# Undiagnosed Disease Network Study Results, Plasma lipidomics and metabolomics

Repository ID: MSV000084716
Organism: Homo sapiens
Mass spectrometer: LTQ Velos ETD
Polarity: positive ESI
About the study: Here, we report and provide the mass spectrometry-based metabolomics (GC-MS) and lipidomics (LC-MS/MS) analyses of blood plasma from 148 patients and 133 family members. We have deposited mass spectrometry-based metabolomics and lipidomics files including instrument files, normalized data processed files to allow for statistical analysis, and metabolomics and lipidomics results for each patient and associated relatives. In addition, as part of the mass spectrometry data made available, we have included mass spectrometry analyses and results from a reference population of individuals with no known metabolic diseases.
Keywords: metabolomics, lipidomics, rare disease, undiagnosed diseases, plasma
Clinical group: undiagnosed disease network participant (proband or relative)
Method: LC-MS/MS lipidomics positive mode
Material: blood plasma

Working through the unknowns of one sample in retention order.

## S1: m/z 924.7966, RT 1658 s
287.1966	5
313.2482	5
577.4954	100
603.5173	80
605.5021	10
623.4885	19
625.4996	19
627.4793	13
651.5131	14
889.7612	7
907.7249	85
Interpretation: Best ion formula, uncertain: C59H106NO6+.

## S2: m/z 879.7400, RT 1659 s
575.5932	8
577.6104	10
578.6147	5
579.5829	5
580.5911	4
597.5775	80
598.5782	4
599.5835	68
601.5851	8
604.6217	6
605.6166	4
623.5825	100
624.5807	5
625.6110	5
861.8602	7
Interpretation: Composition C55H100NaO6+; not identified further. A better scan would help confirm this.

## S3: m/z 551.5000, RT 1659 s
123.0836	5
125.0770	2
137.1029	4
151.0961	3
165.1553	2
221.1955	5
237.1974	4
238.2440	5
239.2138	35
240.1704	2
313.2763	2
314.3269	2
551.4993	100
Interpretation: Best ion formula, uncertain: C35H67O4+. A better scan would help confirm this.

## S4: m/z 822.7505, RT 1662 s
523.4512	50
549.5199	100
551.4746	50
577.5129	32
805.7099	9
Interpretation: Best ion formula, uncertain: C51H100NO6+. Much of the strong signal is not assigned to this ion.

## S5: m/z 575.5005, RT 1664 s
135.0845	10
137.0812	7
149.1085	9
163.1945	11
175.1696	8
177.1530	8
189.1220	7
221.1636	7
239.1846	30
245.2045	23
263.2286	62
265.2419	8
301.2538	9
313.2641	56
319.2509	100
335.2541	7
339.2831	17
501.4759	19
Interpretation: Composition C37H67O4+; not identified further. A better scan would help confirm this. Much of the strong signal is not assigned to this ion.

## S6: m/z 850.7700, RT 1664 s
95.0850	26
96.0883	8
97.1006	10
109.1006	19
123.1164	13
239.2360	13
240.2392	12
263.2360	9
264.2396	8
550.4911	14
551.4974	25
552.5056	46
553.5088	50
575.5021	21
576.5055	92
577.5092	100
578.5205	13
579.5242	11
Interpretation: Best ion formula, uncertain: C53H102NO6+. The selected precursor is its M+2 isotope peak.

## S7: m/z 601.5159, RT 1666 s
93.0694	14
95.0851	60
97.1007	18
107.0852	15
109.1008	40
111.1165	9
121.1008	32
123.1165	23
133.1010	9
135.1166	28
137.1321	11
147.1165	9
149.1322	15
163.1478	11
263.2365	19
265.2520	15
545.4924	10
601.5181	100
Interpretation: Best ion formula, uncertain: C39H69O4+. (p = 0.85).
Fragment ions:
93.0694 C7H9+
95.0851 C7H11+
97.1007 C7H13+
107.0852 C8H11+
109.1008 C8H13+
111.1165 C8H15+
121.1008 C9H13+
123.1165 C9H15+
133.1010 C10H13+
135.1166 C10H15+
137.1321 C10H17+
147.1165 C11H15+
149.1322 C11H17+
163.1478 C12H19+
263.2365 C18H31O+
265.2520 C18H33O+
545.4924 C36H65O3+ (loss of C3H4O)
601.5181 precursor

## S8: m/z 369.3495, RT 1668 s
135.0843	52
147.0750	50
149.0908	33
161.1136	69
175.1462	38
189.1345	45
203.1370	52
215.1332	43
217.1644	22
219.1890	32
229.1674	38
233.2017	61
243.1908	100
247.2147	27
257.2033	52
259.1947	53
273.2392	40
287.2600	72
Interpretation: Composition C27H45+; not identified further. A better scan would help confirm this. Much of the strong signal is not assigned to this ion.

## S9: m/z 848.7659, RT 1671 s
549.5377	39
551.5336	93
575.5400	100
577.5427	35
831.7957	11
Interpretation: Composition C53H102NO6+; not identified further. A better scan would help confirm this.

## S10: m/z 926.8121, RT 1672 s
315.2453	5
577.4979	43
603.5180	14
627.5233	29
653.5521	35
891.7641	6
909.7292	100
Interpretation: Composition C59H108NO6+; not identified further. Much of the strong signal is not assigned to this ion.

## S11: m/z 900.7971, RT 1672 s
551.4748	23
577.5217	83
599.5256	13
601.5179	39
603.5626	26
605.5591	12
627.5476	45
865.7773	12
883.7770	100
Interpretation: Composition C57H106NO6+; not identified further.

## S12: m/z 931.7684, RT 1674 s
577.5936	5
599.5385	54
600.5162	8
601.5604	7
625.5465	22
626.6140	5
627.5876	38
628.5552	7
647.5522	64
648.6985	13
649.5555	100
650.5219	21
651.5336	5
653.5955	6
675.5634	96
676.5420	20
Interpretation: Composition C59H104NaO6+; not identified further. A better scan would help confirm this.

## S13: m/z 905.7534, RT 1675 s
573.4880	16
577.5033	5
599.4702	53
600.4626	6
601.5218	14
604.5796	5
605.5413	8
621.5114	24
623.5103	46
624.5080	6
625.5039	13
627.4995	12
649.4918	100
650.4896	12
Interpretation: Composition C57H102NaO6+; not identified further. A better scan would help confirm this.

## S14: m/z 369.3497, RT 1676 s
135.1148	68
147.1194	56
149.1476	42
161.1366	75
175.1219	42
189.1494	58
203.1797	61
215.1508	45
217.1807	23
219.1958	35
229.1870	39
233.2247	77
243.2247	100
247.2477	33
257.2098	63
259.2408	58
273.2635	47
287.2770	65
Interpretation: Best ion formula, uncertain: C27H45+. A better scan would help confirm this. Much of the strong signal is not assigned to this ion.

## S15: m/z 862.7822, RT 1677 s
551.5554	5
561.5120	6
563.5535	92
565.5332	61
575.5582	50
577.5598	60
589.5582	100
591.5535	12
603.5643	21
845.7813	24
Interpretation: Best ion formula, uncertain: C54H104NO6+. A better scan would help confirm this.

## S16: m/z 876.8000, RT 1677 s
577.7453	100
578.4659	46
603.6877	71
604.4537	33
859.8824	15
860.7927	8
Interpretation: Best ion formula, uncertain: C55H106NO6+.

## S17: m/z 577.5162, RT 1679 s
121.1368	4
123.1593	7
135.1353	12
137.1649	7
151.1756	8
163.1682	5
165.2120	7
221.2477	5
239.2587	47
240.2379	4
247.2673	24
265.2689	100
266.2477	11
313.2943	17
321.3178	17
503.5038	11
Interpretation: Composition C37H69O4+; not identified further. A better scan would help confirm this. Much of the strong signal is not assigned to this ion.

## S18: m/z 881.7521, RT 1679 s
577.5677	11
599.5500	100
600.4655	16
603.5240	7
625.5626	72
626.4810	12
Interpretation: Composition C55H102NaO6+; not identified further. A better scan would help confirm this. Much of the strong signal is not assigned to this ion.

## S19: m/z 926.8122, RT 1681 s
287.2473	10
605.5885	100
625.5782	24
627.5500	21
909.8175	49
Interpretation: Composition C59H108NO6+; not identified further. A better scan would help confirm this. (p = 0.98).
Fragment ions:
605.5885 C43H75N+•
625.5782 C42H75NO2+•

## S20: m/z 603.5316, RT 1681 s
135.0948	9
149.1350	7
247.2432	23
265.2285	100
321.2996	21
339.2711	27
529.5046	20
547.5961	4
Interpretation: Best ion formula, uncertain: C39H71O4+. A better scan would help confirm this.

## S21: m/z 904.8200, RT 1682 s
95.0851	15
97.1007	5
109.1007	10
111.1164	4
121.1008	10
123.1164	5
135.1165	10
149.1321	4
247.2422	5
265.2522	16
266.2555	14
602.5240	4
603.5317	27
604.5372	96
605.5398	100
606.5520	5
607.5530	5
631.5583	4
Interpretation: Composition C57H108NO6+; not identified further. The selected precursor is its M+2 isotope peak.

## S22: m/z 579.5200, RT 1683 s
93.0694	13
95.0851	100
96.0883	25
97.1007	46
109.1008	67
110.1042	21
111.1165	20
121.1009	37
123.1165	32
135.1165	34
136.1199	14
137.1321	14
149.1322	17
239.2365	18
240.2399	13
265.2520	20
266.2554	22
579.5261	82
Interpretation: Fragments with one fitting formula: 149.1322 C11H17+, 137.1321 C10H17+, 135.1165 C10H15+, 123.1165 C9H15+, 121.1009 C9H13+, 111.1165 C8H15+, 109.1008 C8H13+, 97.1007 C7H13+, 95.0851 C7H11+, 93.0694 C7H9+.

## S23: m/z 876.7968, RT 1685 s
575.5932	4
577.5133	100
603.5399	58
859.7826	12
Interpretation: Composition C55H106NO6+; not identified further. A better scan would help confirm this.

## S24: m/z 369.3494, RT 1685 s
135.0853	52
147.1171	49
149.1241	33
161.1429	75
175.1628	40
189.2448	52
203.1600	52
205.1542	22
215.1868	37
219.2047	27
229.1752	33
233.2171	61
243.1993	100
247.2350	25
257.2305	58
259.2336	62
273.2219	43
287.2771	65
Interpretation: Best ion formula, uncertain: C27H45+. A better scan would help confirm this. Much of the strong signal is not assigned to this ion.

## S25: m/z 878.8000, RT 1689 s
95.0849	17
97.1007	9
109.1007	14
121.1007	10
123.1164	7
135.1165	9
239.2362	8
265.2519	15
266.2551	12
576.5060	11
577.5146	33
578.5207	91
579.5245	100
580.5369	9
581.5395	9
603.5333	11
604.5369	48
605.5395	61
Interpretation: Fragments with one fitting formula: 135.1165 C10H15+, 123.1164 C9H15+, 121.1007 C9H13+, 109.1007 C8H13+, 97.1007 C7H13+, 95.0849 C7H11+.
